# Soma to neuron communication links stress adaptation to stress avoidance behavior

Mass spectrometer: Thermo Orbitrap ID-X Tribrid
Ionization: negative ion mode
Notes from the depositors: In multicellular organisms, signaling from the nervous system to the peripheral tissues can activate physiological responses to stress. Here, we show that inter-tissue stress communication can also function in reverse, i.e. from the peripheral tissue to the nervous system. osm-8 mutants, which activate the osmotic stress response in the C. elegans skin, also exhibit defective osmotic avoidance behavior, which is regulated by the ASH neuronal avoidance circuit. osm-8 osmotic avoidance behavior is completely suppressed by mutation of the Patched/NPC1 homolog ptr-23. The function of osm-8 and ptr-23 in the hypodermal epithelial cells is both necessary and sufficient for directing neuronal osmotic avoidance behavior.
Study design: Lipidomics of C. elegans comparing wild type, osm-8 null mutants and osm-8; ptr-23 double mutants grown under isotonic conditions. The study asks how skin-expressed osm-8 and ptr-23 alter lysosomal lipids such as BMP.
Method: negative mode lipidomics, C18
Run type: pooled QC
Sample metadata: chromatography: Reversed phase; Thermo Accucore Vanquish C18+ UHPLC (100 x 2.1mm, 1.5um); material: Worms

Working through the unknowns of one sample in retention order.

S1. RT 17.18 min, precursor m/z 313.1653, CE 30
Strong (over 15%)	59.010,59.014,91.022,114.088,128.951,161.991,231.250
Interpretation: Best ion formula, uncertain: C16H25O6-. A better scan would help confirm this. Much of the strong signal is not assigned to this ion. The spectrum may be mixed.

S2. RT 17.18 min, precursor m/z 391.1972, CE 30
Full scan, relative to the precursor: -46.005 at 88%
Strong (over 15%)	55.916,59.014 [C2H3O2-],143.834,260.193
Interpretation: Best ion formula, uncertain: C18H31O9-. A better scan would help confirm this.

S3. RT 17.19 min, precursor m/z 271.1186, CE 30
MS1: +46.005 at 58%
Strong (over 15%)	73.029 [C3H5O2-],87.009 [C3H3O3-],183.104 [C10H15O3-],241.140,271.120 [precursor]
Interpretation: Composition C13H19O6-; not identified further. A better scan would help confirm this.

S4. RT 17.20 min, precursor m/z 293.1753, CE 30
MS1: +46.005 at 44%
Strong (over 15%)	56.047,107.926,120.025,193.159 [C13H21O-],249.186 [C16H25O2-]
Interpretation: Ion C17H25O4-, likely [M-H]- of C17H26O4; structure open.

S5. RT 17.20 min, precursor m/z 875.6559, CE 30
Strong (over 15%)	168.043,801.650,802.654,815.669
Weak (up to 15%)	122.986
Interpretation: Best ion formula, uncertain: C48H93NO10P-. The selected precursor is its M+1 isotope peak. The spectrum may be mixed.

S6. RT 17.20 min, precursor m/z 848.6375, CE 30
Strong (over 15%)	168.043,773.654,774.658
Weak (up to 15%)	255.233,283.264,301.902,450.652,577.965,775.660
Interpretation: Best ion formula, uncertain: C46H91NO10P-. The spectrum may be mixed.

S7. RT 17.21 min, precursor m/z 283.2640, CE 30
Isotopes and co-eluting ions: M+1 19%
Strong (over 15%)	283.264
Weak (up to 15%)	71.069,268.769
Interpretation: Best ion formula, uncertain: C18H35O2-. A better scan would help confirm this.

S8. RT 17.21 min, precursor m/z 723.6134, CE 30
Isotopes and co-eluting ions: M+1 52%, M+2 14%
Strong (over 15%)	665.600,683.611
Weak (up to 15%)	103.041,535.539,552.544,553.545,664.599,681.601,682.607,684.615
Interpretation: Composition C44H83O7-; not identified further. A better scan would help confirm this. Much of the strong signal is not assigned to this ion.

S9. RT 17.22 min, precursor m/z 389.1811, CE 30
Strong (over 15%)	59.014 [C2H3O2-]
Weak (up to 15%)	87.009 [C3H3O3-],135.010,197.795,249.751
Interpretation: Ion C18H29O9-, likely [M-H]- of C18H30O9; structure open.

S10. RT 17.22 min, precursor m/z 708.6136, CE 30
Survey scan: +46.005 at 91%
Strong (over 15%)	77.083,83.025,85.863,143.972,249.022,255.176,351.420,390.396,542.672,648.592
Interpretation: Tentatively the lipid Cer 41:2;O3 (C41H79NO4, [M+CH3COO]-). Much of the strong signal is not assigned to this ion.

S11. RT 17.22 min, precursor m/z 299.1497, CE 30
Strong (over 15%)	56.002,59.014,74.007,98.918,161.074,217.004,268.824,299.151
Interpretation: Best ion formula, uncertain: C15H23O6-. A better scan would help confirm this. The spectrum may be mixed.

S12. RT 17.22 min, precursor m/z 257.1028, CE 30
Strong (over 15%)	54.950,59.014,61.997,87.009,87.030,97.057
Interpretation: Best ion formula, uncertain: C12H17O6-. A better scan would help confirm this.

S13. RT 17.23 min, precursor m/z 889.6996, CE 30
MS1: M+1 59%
Strong (over 15%)	168.043 [C4H11NO4P-],816.670,817.671 [C47H94O8P-]
Weak (up to 15%)	122.985,169.047,171.915,815.683,817.474,818.674,886.390
Interpretation: Probably SM 42:1;O3, C47H95N2O7P, as [M+CH3COO]-. A better scan would help confirm this.

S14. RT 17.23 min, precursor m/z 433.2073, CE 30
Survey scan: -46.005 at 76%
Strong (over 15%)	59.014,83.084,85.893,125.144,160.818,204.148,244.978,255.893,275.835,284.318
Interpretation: Best ion formula, uncertain: C20H33O10-. A better scan would help confirm this. Much of the strong signal is not assigned to this ion.

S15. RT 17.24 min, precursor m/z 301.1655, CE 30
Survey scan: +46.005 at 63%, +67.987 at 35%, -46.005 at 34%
Strong (over 15%)	59.014 [C2H3O2-],192.164,301.166 [precursor]
Interpretation: Composition C15H25O6-; not identified further. A better scan would help confirm this.

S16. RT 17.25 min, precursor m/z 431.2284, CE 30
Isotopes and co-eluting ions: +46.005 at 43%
Strong (over 15%)	50.992,59.014 [C2H3O2-],362.305,401.026
Interpretation: Composition C21H35O9-; not identified further. A better scan would help confirm this.

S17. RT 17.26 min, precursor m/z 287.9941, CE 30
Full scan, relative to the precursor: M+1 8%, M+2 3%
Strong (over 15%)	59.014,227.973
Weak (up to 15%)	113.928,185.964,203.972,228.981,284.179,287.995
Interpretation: Precursor loses C2H4O2 to 227.973. Tentative formulas, best first: C8H8N3O5P2- (76% of fragment height). If right, neutral C8H9N3O5P2, [M-H]-. Assuming C8H8N3O5P2-: peaks explained: 227.973 C6H4N3O3P2-, 203.972 C4H4N3O3P2-, 59.014 C2H3O2-.

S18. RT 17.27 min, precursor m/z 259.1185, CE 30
Strong (over 15%)	59.014 [C2H3O2-],63.911,87.009 [C3H3O3-],259.119 [precursor]
Interpretation: Ion C12H19O6-, likely [M-H]- of C12H20O6; structure open.
Ranked candidates for C12H20O6 [M-H]-: 8-[(2S,4S)-2,4-dihydroxy-3-oxooxolan-2-yl]octanoic acid, O=C(O)CCCCCCCC1(O)OCC(O)C1=O 0.18 | 2-heptan-3-yl-1,3-dioxolane-4,5-dicarboxylic acid, CCCCC(CC)C1OC(C(=O)O)C(C(=O)O)O1 0.04 | none of these 0.78

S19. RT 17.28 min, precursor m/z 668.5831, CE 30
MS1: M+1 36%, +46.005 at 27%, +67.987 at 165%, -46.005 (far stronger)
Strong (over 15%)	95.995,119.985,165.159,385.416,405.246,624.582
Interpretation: Composition C40H78NO6-; not identified further. Another ion of the same compound would help confirm this. Much of the strong signal is not assigned to this ion.

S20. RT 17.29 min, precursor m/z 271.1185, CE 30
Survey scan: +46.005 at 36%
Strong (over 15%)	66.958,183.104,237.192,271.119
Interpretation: Best ion formula, uncertain: C13H19O6-.

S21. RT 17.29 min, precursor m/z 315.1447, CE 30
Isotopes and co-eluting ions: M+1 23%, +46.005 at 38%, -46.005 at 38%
Strong (over 15%)	59.014 [C2H3O2-],73.030 [C3H5O2-],87.009 [C3H3O3-],91.022,315.144 [precursor]
Interpretation: Composition C15H23O7-; not identified further. A better scan would help confirm this.

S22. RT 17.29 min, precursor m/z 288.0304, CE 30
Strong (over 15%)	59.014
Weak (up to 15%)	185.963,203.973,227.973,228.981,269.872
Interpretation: Tentative formulas, best first: C11H12Cl2N3O2- (87% of fragment height). The spectrum may be mixed.

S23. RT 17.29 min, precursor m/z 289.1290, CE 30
Strong (over 15%)	59.014 [C2H3O2-]
Weak (up to 15%)	60.017,63.037,88.077,113.061 [C6H9O2-],132.009,180.058,204.974,228.975,289.130 [precursor]
Interpretation: Best ion formula, uncertain: C13H21O7-. A better scan would help confirm this. The spectrum may be mixed.

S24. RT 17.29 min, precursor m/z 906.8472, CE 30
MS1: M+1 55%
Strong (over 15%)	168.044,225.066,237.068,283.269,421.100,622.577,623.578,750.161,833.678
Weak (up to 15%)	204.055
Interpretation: Best ion formula, uncertain: C57H112NO6-. A better scan would help confirm this. Much of the strong signal is not assigned to this ion.

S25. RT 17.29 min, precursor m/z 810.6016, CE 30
Strong (over 15%)	143.071 [C7H11O3-],180.811,187.062 [C8H11O5-],277.218 [C18H29O2-],281.247,305.249 [C20H33O2-],325.312,540.478 [C36H62NO2-],810.599 [precursor]
Weak (up to 15%)	182.001 [C7H5NO3P-]
Interpretation: Best ion formula, uncertain: C46H85NO8P-. The spectrum may be mixed.

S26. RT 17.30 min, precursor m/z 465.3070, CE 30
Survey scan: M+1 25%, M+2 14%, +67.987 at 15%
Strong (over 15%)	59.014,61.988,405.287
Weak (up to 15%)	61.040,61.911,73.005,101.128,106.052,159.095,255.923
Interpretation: Precursor loses C2H4O2 to 405.287. Tentative formulas, best first: C24H41N4O5- (52% of fragment height).

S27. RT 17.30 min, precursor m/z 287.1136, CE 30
Strong (over 15%)	59.014 [C2H3O2-]
Weak (up to 15%)	185.963,203.974,227.974,228.981,287.113 [precursor]
Interpretation: Best ion formula, uncertain: C13H19O7-. The spectrum may be mixed.

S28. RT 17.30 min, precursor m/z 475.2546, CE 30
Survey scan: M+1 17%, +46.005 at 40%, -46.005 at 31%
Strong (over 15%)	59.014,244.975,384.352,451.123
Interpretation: Best ion formula, uncertain: C23H39O10-. A better scan would help confirm this.

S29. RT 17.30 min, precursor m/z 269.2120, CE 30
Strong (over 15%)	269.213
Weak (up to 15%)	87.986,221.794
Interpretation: Composition C16H29O3-; not identified further. A better scan would help confirm this. The spectrum may be mixed.

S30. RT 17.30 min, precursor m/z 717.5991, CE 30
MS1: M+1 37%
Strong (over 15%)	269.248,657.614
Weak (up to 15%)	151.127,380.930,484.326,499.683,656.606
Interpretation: Tentative formulas, best first: C40H81N2O8- (60% of fragment height).
